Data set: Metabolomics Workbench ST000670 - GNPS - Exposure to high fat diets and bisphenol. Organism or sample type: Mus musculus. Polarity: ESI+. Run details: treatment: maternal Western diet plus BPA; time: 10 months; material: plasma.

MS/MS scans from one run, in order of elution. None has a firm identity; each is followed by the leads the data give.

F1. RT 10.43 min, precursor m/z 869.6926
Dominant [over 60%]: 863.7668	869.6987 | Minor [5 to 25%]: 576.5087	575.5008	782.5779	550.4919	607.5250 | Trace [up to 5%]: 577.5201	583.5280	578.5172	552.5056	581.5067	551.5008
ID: Best ion formula, uncertain: C53H98KO6+. This ion alone may not settle the call. Much of the strong signal is not assigned to this ion.

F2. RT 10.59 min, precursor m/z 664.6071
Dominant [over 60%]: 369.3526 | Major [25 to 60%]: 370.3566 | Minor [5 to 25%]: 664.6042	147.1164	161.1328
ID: Low-mass fragments fit 161.1328 C12H17+, 147.1164 C11H15+. Formula: undetermined. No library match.

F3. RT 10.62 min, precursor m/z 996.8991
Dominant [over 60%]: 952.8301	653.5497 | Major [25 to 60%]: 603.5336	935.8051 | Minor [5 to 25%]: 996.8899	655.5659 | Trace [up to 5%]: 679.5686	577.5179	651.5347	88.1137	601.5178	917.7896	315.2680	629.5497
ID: Best ion formula, uncertain: C64H118NO6+.
Peak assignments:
  577.5179: C37H69O4+
  601.5178: C39H69O4+
  603.5336: C39H71O4+
  653.5497: C43H73O4+
  655.5659: C43H75O4+
  952.8301: C61H110NO6+ (loss of C3H8)
  996.8899: precursor

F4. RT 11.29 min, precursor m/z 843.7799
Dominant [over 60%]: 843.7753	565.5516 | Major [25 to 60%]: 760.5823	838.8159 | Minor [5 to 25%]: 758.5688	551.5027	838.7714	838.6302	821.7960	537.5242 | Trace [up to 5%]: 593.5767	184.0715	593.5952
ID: The ion is C53H104NaO5+. This ion alone may not settle the call.

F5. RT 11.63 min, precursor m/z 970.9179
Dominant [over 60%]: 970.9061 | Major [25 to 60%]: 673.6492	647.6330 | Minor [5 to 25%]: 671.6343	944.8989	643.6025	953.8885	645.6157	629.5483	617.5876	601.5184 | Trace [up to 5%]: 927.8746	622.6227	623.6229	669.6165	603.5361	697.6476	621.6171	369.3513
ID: Best ion formula, uncertain: C63H120NO5+.
Peak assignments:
  369.3513: C27H45+
  601.5184: C39H69O4+
  603.5361: C39H71O4+
  617.5876: C41H77O3+
  621.6171: C41H81O3+
  629.5483: C41H73O4+
  643.6025: C43H79O3+
  645.6157: C43H81O3+
  647.6330: C43H83O3+
  669.6165: C45H81O3+
  671.6343: C45H83O3+
  673.6492: C45H85O3+
  697.6476: C47H85O3+
  927.8746: C61H115O5+ (loss of C2H5N)
  944.8989: C61H118NO5+ (loss of C2H2)
  953.8885: C63H117O5+ (loss of NH3)
  970.9061: precursor

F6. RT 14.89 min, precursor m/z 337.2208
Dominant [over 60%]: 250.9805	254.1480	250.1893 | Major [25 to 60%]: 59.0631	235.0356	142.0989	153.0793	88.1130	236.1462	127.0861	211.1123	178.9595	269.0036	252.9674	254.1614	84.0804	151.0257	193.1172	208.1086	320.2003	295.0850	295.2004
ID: Low-mass fragments fit 88.1130 C5H14N+, 84.0804 C5H10N+. Often a marker: 84.0804 (lysine or pipecolate immonium); isomers are possible. Formula: undetermined. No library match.

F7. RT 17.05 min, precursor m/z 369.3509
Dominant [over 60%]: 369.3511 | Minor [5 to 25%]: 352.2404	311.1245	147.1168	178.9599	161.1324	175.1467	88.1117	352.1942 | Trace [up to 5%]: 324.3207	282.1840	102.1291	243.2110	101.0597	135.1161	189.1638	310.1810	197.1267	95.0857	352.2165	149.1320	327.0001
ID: Low-mass fragments fit 161.1324 C12H17+, 147.1168 C11H15+, 95.0857 C7H11+, 88.1117 C5H14N+. Formula: undetermined. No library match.
